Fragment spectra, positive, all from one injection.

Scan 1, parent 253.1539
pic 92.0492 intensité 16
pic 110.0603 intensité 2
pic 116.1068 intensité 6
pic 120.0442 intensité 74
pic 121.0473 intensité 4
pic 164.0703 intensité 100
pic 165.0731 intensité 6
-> Ion C13H21N2O3+, likely [M+H]+ of C13H20N2O3; structure open. Class: Benzene and substituted derivatives. Estimated probability 0.72. Elutes at 3.2 min.
Possible structures for C13H20N2O3 [M+H]+ (probability): 2-(4-aminobenzoyl)oxy-N,N-diethylethanamine oxide, CC[N+]([O-])(CC)CCOC(=O)c1ccc(N)cc1 (in silico): 0.07; 2-[ethyl(2-hydroxyethyl)amino]ethyl 4-aminobenzoate, CCN(CCO)CCOC(=O)c1ccc(N)cc1: 0.04; not listed: 0.89
Peak assignments: m/z 92.0492 C6H6N+; m/z 116.1068 C6H14NO+; m/z 164.0703 C9H10NO2+ (loss of C4H11NO)

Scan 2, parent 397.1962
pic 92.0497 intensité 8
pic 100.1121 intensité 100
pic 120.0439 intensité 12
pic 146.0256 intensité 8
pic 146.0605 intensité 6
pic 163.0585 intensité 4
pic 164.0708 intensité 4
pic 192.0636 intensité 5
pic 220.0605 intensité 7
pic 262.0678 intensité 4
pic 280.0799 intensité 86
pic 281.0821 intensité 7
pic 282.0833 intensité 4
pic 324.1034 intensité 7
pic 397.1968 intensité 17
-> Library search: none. No formula scored well. Fragments with one fitting formula: 100.1121 C6H14N+, 92.0497 C6H6N+. Elutes at 3.2 min.

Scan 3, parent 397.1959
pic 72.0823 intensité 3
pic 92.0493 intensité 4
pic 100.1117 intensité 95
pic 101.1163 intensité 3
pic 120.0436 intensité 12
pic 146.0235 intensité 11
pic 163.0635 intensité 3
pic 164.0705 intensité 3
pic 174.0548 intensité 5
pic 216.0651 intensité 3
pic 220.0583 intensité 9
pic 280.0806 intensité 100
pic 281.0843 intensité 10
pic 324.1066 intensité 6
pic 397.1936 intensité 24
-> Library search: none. Ranked ion formulas (unconfirmed): C19H29N2O7+ (score 0.22, explains 83%). Fragments with one fitting formula: 100.1117 C6H14N+. Elutes at 3.1 min.

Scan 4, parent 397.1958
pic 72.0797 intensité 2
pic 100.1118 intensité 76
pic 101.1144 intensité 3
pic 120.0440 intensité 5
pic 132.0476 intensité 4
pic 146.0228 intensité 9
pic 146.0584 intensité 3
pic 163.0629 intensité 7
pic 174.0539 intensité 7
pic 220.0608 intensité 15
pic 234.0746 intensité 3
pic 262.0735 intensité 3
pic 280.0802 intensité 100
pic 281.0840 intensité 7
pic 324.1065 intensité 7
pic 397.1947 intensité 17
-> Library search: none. No formula scored well. Fragments with one fitting formula: 100.1118 C6H14N+. Elutes at 3.2 min.

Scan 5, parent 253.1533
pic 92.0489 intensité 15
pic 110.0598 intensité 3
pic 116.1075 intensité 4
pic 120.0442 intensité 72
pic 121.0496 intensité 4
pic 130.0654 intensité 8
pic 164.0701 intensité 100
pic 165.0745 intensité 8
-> Ion C13H21N2O3+, likely [M+H]+ of C13H20N2O3; structure open. Class: Benzene and substituted derivatives. Estimated probability 0.72. Elutes at 3.2 min.
Possible structures for C13H20N2O3 [M+H]+ (probability): 2-(4-aminobenzoyl)oxy-N,N-diethylethanamine oxide, CC[N+]([O-])(CC)CCOC(=O)c1ccc(N)cc1 (in silico): 0.07; 2-[ethyl(2-hydroxyethyl)amino]ethyl 4-aminobenzoate, CCN(CCO)CCOC(=O)c1ccc(N)cc1: 0.04; not listed: 0.89
Peak assignments: m/z 92.0489 C6H6N+; m/z 116.1075 C6H14NO+; m/z 130.0654 C9H8N+; m/z 164.0701 C9H10NO2+ (loss of C4H11NO)

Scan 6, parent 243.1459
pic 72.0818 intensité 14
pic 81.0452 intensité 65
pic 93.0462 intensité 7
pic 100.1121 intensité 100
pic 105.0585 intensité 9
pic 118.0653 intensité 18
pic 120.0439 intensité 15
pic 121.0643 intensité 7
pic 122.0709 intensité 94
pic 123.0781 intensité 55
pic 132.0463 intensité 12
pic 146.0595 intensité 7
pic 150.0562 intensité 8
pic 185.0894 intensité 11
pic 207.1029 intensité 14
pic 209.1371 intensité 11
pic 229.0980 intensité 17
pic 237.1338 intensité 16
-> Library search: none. Ranked ion formulas (unconfirmed): C15H19N2O+ (score 0.17, explains 57%). Fragments with one fitting formula: 118.0653 C8H8N+, 100.1121 C6H14N+, 81.0452 C4H5N2+. Elutes at 3.3 min.

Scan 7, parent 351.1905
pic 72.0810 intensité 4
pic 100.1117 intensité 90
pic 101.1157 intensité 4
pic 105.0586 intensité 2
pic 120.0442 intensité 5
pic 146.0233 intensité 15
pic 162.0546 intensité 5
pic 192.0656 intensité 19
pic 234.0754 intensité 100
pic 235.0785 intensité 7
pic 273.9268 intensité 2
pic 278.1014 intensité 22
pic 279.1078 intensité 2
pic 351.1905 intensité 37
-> Tentatively CCN(CC)CCOC(=O)c1ccc(NC(=O)CCC(=O)OC)cc1 or a related isomer (C18H26N2O5, [M+H]+). Class: Benzene and substituted derivatives. Estimated probability 0.51. Elutes at 3.3 min.
Peak assignments: m/z 72.0810 C4H10N+; m/z 100.1117 C6H14N+; m/z 162.0546 C9H8NO2+; m/z 192.0656 C10H10NO3+; m/z 234.0754 C12H12NO4+; m/z 278.1014 C14H16NO5+ (loss of C4H11N); m/z 351.1905 C18H27N2O5+ (precursor)

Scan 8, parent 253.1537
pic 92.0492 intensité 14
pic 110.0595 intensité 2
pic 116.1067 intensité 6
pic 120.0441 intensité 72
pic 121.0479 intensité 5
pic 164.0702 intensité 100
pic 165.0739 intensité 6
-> Ion C13H21N2O3+, likely [M+H]+ of C13H20N2O3; structure open. Class: Benzene and substituted derivatives. Estimated probability 0.72. Elutes at 3.2 min.
Possible structures for C13H20N2O3 [M+H]+ (probability): 2-(4-aminobenzoyl)oxy-N,N-diethylethanamine oxide, CC[N+]([O-])(CC)CCOC(=O)c1ccc(N)cc1 (in silico): 0.07; 2-[ethyl(2-hydroxyethyl)amino]ethyl 4-aminobenzoate, CCN(CCO)CCOC(=O)c1ccc(N)cc1: 0.04; not listed: 0.89
Peak assignments: m/z 92.0492 C6H6N+; m/z 116.1067 C6H14NO+; m/z 164.0702 C9H10NO2+ (loss of C4H11NO)

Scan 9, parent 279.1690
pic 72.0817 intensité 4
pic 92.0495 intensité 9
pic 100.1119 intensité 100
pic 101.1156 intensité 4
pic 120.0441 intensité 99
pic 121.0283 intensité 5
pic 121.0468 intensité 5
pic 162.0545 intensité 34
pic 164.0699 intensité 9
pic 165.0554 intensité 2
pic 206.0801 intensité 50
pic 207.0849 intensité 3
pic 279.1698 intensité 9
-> Tentatively 2-(diethylamino)ethyl 4-acetamidobenzoate, CCN(CC)CCOC(=O)c1ccc(NC(C)=O)cc1 (C15H22N2O3, [M+H]+). Class: Benzene and substituted derivatives. Estimated probability 0.55. Elutes at 3.3 min.
Possible structures for C15H22N2O3 [M+H]+ (probability): 2-(diethylamino)ethyl 4-acetamidobenzoate, CCN(CC)CCOC(=O)c1ccc(NC(C)=O)cc1: 0.55; not listed: 0.45
Peak assignments: m/z 92.0495 C6H6N+; m/z 100.1119 C6H14N+; m/z 121.0283 C7H5O2+; m/z 162.0545 C9H8NO2+; m/z 164.0699 C9H10NO2+; m/z 206.0801 C11H12NO3+ (loss of C4H11N); m/z 279.1698 C15H23N2O3+ (precursor)

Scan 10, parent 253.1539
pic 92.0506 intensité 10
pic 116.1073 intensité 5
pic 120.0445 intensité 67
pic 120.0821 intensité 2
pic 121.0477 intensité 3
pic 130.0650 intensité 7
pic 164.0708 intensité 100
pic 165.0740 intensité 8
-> Ion C13H21N2O3+, likely [M+H]+ of C13H20N2O3; structure open. Class: Benzene and substituted derivatives. Estimated probability 0.72. Elutes at 3.3 min.
Possible structures for C13H20N2O3 [M+H]+ (probability): 2-(4-aminobenzoyl)oxy-N,N-diethylethanamine oxide, CC[N+]([O-])(CC)CCOC(=O)c1ccc(N)cc1 (in silico): 0.07; 2-[ethyl(2-hydroxyethyl)amino]ethyl 4-aminobenzoate, CCN(CCO)CCOC(=O)c1ccc(N)cc1: 0.04; not listed: 0.89
Peak assignments: m/z 116.1073 C6H14NO+; m/z 130.0650 C9H8N+; m/z 164.0708 C9H10NO2+ (loss of C4H11NO)

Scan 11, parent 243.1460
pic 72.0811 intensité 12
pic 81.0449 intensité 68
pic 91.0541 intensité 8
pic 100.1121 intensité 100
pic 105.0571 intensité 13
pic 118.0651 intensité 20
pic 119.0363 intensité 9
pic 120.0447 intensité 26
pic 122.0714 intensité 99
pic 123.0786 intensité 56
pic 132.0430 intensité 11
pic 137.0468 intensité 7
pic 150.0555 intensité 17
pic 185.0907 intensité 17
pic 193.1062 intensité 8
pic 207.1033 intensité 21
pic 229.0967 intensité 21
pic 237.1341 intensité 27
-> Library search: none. Ranked ion formulas (unconfirmed): C15H19N2O+ (score 0.23, explains 72%). Fragments with one fitting formula: 118.0651 C8H8N+, 100.1121 C6H14N+, 91.0541 C7H7+, 81.0449 C4H5N2+, 72.0811 C4H10N+. Elutes at 3.3 min.

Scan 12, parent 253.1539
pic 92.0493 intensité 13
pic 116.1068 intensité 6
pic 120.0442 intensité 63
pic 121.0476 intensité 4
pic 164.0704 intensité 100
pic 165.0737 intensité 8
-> Ion C13H21N2O3+, likely [M+H]+ of C13H20N2O3; structure open. Class: Benzene and substituted derivatives. Estimated probability 0.72. Elutes at 3.1 min.
Possible structures for C13H20N2O3 [M+H]+ (probability): 2-(4-aminobenzoyl)oxy-N,N-diethylethanamine oxide, CC[N+]([O-])(CC)CCOC(=O)c1ccc(N)cc1 (in silico): 0.07; 2-[ethyl(2-hydroxyethyl)amino]ethyl 4-aminobenzoate, CCN(CCO)CCOC(=O)c1ccc(N)cc1: 0.04; not listed: 0.89
Peak assignments: m/z 92.0493 C6H6N+; m/z 116.1068 C6H14NO+; m/z 164.0704 C9H10NO2+ (loss of C4H11NO)

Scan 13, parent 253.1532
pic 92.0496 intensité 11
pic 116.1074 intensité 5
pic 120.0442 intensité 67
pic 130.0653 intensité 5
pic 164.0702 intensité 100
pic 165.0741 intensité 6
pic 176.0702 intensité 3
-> Ion C13H21N2O3+, likely [M+H]+ of C13H20N2O3; structure open. Class: Benzene and substituted derivatives. Estimated probability 0.72. Elutes at 3.2 min.
Possible structures for C13H20N2O3 [M+H]+ (probability): 2-(4-aminobenzoyl)oxy-N,N-diethylethanamine oxide, CC[N+]([O-])(CC)CCOC(=O)c1ccc(N)cc1 (in silico): 0.07; 2-[ethyl(2-hydroxyethyl)amino]ethyl 4-aminobenzoate, CCN(CCO)CCOC(=O)c1ccc(N)cc1: 0.04; not listed: 0.89
Peak assignments: m/z 92.0496 C6H6N+; m/z 116.1074 C6H14NO+; m/z 130.0653 C9H8N+; m/z 164.0702 C9H10NO2+ (loss of C4H11NO)

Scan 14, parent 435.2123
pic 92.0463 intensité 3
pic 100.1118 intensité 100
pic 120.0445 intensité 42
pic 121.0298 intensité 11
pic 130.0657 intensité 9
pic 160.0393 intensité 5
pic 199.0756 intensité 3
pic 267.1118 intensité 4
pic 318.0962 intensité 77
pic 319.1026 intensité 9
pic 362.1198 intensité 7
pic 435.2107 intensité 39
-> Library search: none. No formula scored well. Fragments with one fitting formula: 130.0657 C9H8N+, 100.1118 C6H14N+. Elutes at 3.3 min.

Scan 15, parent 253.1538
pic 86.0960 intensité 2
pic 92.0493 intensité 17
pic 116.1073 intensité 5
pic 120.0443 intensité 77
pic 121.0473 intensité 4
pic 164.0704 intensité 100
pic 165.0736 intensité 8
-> Ion C13H21N2O3+, likely [M+H]+ of C13H20N2O3; structure open. Class: Benzene and substituted derivatives. Estimated probability 0.72. Elutes at 3.1 min.
Possible structures for C13H20N2O3 [M+H]+ (probability): 2-(4-aminobenzoyl)oxy-N,N-diethylethanamine oxide, CC[N+]([O-])(CC)CCOC(=O)c1ccc(N)cc1 (in silico): 0.07; 2-[ethyl(2-hydroxyethyl)amino]ethyl 4-aminobenzoate, CCN(CCO)CCOC(=O)c1ccc(N)cc1: 0.04; not listed: 0.89
Peak assignments: m/z 92.0493 C6H6N+; m/z 116.1073 C6H14NO+; m/z 164.0704 C9H10NO2+ (loss of C4H11NO)

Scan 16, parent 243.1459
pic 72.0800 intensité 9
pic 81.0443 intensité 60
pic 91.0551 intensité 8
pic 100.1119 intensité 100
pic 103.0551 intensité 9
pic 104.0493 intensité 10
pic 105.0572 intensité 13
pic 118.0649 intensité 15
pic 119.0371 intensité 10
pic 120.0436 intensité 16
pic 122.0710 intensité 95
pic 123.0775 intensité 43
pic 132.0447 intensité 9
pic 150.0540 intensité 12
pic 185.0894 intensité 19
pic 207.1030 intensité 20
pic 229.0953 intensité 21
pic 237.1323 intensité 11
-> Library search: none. Ranked ion formulas (unconfirmed): C15H19N2O+ (score 0.15, explains 62%). Fragments with one fitting formula: 118.0649 C8H8N+, 104.0493 C7H6N+, 100.1119 C6H14N+, 81.0443 C4H5N2+, 72.0800 C4H10N+. Elutes at 3.3 min.

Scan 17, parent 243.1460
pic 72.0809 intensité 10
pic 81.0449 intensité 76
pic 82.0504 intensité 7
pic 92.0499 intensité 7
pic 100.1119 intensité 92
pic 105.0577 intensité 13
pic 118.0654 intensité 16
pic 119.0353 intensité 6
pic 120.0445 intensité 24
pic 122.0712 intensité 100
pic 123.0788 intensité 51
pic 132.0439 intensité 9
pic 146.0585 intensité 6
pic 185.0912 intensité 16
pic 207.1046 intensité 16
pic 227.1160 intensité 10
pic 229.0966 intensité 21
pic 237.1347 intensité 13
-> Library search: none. Ranked ion formulas (unconfirmed): C15H19N2O+ (score 0.23, explains 81%). Fragments with one fitting formula: 118.0654 C8H8N+, 100.1119 C6H14N+, 92.0499 C6H6N+, 81.0449 C4H5N2+, 72.0809 C4H10N+. Elutes at 3.3 min.

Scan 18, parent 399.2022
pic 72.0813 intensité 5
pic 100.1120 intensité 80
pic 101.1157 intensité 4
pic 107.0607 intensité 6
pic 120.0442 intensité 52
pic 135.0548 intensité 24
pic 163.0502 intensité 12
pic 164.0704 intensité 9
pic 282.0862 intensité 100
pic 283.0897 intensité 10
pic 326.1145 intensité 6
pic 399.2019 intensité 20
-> Ion C21H27N4O4+, likely [M+H]+ of C21H26N4O4; structure open. Class: Benzene and substituted derivatives. Estimated probability 0.81. Elutes at 3.3 min.
Possible structures for C21H26N4O4 [M+H]+ (probability): CCN(CC)CCOC(=O)c1ccc(NC(=O)C2CCc3nccc(=O)n32)cc1 (in silico): 0.11; not listed: 0.89
Peak assignments: m/z 72.0813 C4H10N+; m/z 100.1120 C6H14N+; m/z 107.0607 C6H7N2+; m/z 135.0548 C7H7N2O+; m/z 163.0502 C8H7N2O2+; m/z 164.0704 C9H10NO2+; m/z 282.0862 C15H12N3O3+; m/z 399.2019 C21H27N4O4+ (precursor)

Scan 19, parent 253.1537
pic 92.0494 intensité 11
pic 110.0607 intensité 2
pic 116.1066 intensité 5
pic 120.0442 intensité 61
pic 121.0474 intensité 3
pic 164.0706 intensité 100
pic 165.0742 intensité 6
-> Ion C13H21N2O3+, likely [M+H]+ of C13H20N2O3; structure open. Class: Benzene and substituted derivatives. Estimated probability 0.72. Elutes at 3.1 min.
Possible structures for C13H20N2O3 [M+H]+ (probability): 2-(4-aminobenzoyl)oxy-N,N-diethylethanamine oxide, CC[N+]([O-])(CC)CCOC(=O)c1ccc(N)cc1 (in silico): 0.07; 2-[ethyl(2-hydroxyethyl)amino]ethyl 4-aminobenzoate, CCN(CCO)CCOC(=O)c1ccc(N)cc1: 0.04; not listed: 0.89
Peak assignments: m/z 92.0494 C6H6N+; m/z 116.1066 C6H14NO+; m/z 164.0706 C9H10NO2+ (loss of C4H11NO)

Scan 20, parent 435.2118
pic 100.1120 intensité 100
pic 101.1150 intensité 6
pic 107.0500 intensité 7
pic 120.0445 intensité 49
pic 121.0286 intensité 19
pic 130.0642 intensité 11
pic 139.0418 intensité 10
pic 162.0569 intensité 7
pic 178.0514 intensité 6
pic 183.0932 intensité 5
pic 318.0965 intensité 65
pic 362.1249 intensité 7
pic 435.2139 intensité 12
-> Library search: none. No formula scored well. Fragments with one fitting formula: 130.0642 C9H8N+, 100.1120 C6H14N+. Elutes at 3.3 min.

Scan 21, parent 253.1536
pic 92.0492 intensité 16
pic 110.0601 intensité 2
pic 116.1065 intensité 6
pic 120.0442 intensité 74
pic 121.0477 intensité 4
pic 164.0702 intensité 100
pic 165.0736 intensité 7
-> Ion C13H21N2O3+, likely [M+H]+ of C13H20N2O3; structure open. Class: Benzene and substituted derivatives. Estimated probability 0.72. Elutes at 3.1 min.
Possible structures for C13H20N2O3 [M+H]+ (probability): 2-(4-aminobenzoyl)oxy-N,N-diethylethanamine oxide, CC[N+]([O-])(CC)CCOC(=O)c1ccc(N)cc1 (in silico): 0.07; 2-[ethyl(2-hydroxyethyl)amino]ethyl 4-aminobenzoate, CCN(CCO)CCOC(=O)c1ccc(N)cc1: 0.04; not listed: 0.89
Peak assignments: m/z 92.0492 C6H6N+; m/z 116.1065 C6H14NO+; m/z 164.0702 C9H10NO2+ (loss of C4H11NO)

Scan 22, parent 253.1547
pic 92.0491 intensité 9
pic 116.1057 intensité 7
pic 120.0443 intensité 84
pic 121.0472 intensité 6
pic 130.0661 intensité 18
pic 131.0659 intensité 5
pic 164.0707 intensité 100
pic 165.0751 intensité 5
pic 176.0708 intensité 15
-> Ion C13H21N2O3+, likely [M+H]+ of C13H20N2O3; structure open. Class: Benzene and substituted derivatives. Estimated probability 0.72. Elutes at 3.3 min.
Possible structures for C13H20N2O3 [M+H]+ (probability): 2-(4-aminobenzoyl)oxy-N,N-diethylethanamine oxide, CC[N+]([O-])(CC)CCOC(=O)c1ccc(N)cc1 (in silico): 0.07; 2-[ethyl(2-hydroxyethyl)amino]ethyl 4-aminobenzoate, CCN(CCO)CCOC(=O)c1ccc(N)cc1: 0.04; not listed: 0.89
Peak assignments: m/z 92.0491 C6H6N+; m/z 116.1057 C6H14NO+; m/z 164.0707 C9H10NO2+ (loss of C4H11NO); m/z 176.0708 C10H10NO2+ (loss of C3H11NO)

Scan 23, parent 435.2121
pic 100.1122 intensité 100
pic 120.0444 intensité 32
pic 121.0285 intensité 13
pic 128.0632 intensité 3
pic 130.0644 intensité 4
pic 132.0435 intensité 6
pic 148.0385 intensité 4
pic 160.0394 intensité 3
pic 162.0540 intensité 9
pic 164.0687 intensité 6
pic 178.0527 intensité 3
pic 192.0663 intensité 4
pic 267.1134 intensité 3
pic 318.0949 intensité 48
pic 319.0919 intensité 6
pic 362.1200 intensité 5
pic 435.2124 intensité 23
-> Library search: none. Ranked ion formulas (unconfirmed): C22H31N2O7+ (score 0.09, explains 93%). Fragments with one fitting formula: 100.1122 C6H14N+. Elutes at 3.3 min.

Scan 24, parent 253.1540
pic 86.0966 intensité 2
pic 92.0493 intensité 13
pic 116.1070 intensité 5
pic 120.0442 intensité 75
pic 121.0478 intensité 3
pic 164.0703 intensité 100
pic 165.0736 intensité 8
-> Ion C13H21N2O3+, likely [M+H]+ of C13H20N2O3; structure open. Class: Benzene and substituted derivatives. Estimated probability 0.72. Elutes at 3.1 min.
Possible structures for C13H20N2O3 [M+H]+ (probability): 2-(4-aminobenzoyl)oxy-N,N-diethylethanamine oxide, CC[N+]([O-])(CC)CCOC(=O)c1ccc(N)cc1 (in silico): 0.07; 2-[ethyl(2-hydroxyethyl)amino]ethyl 4-aminobenzoate, CCN(CCO)CCOC(=O)c1ccc(N)cc1: 0.04; not listed: 0.89
Peak assignments: m/z 92.0493 C6H6N+; m/z 116.1070 C6H14NO+; m/z 164.0703 C9H10NO2+ (loss of C4H11NO)

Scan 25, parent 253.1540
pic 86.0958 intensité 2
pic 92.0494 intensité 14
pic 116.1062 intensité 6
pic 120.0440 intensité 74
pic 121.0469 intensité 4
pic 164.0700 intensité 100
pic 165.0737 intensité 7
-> Ion C13H21N2O3+, likely [M+H]+ of C13H20N2O3; structure open. Class: Benzene and substituted derivatives. Estimated probability 0.72. Elutes at 3.2 min.
Possible structures for C13H20N2O3 [M+H]+ (probability): 2-(4-aminobenzoyl)oxy-N,N-diethylethanamine oxide, CC[N+]([O-])(CC)CCOC(=O)c1ccc(N)cc1 (in silico): 0.07; 2-[ethyl(2-hydroxyethyl)amino]ethyl 4-aminobenzoate, CCN(CCO)CCOC(=O)c1ccc(N)cc1: 0.04; not listed: 0.89
Peak assignments: m/z 92.0494 C6H6N+; m/z 116.1062 C6H14NO+; m/z 164.0700 C9H10NO2+ (loss of C4H11NO)

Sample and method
Instrument: ESI-qQTOF Impact II
Sample metadata: run type: medium control; medium: A1 medium
Title: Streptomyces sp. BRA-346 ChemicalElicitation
